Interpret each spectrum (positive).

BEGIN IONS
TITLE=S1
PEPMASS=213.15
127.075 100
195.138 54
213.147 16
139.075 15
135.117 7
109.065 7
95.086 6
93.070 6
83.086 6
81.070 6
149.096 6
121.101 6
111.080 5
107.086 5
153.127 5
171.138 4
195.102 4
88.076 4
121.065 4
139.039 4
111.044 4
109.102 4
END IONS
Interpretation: Low-mass fragments fit 139.075 C8H11O2+, 135.117 C10H15+, 127.075 C7H11O2+, 121.101 C9H13+, 111.080 C7H11O+, 109.065 C7H9O+, 95.086 C7H11+, 93.070 C7H9+, 83.086 C6H11+, 81.070 C6H9+. Formula: undetermined. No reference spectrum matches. RT 8.7 min.

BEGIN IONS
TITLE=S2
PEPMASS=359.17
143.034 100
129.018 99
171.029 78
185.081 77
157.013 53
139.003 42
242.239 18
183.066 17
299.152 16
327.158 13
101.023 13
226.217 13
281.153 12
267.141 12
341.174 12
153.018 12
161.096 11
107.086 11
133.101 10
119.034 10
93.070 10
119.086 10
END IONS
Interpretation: Low-mass fragments fit 171.029 C7H7O5+, 157.013 C6H5O5+, 143.034 C6H7O4+, 133.101 C10H13+, 129.018 C5H5O4+, 119.086 C9H11+, 119.034 C4H7O4+, 107.086 C8H11+, 101.023 C4H5O3+, 93.070 C7H9+. Formula: undetermined. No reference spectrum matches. RT 9.1 min.

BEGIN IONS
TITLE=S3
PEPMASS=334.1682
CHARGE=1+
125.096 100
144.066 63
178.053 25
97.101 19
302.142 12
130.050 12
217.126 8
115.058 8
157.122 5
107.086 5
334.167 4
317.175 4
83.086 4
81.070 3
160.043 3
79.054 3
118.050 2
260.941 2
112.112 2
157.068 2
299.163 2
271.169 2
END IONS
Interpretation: Low-mass fragments fit 157.122 C9H17O2+, 144.066 C6H10NO3+, 130.050 C5H8NO3+, 125.096 C8H13O+, 97.101 C7H13+. Formula: undetermined. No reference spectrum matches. RT 9.2 min.

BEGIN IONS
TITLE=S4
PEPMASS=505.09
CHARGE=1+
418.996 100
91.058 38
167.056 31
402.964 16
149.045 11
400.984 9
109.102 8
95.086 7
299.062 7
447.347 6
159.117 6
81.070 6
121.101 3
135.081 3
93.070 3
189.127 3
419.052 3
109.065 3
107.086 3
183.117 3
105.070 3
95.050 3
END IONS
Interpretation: Low-mass fragments fit 109.102 C8H13+, 95.086 C7H11+, 81.070 C6H9+. Formula: undetermined. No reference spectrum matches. RT 10.9 min.

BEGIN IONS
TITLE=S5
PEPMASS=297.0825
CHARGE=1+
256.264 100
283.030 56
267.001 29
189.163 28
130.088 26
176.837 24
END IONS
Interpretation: Likely metal adduct ion. (p = 0.76). RT 11.3 min.

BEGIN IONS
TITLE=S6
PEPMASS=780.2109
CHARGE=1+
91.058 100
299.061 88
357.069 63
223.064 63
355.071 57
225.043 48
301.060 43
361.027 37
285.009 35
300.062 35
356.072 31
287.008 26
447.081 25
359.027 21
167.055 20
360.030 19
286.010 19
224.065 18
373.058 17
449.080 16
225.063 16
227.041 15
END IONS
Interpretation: Likely siloxane background ion. (p = 0.95). RT 11.4 min.

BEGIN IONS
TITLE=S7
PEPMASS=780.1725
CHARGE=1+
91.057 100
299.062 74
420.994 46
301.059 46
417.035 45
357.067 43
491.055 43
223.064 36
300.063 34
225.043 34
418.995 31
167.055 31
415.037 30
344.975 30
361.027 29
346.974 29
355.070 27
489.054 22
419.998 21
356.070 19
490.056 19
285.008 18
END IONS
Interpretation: Formula: undetermined. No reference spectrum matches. RT 11.7 min.

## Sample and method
Source given for the study: environmental samples
Mass spectrometer: Q Exactive
Preparation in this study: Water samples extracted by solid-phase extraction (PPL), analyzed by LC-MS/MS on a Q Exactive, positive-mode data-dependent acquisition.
Setting: coral reef, Moorea
Material: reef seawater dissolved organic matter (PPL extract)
Extract: solid-phase extraction (PPL)
Data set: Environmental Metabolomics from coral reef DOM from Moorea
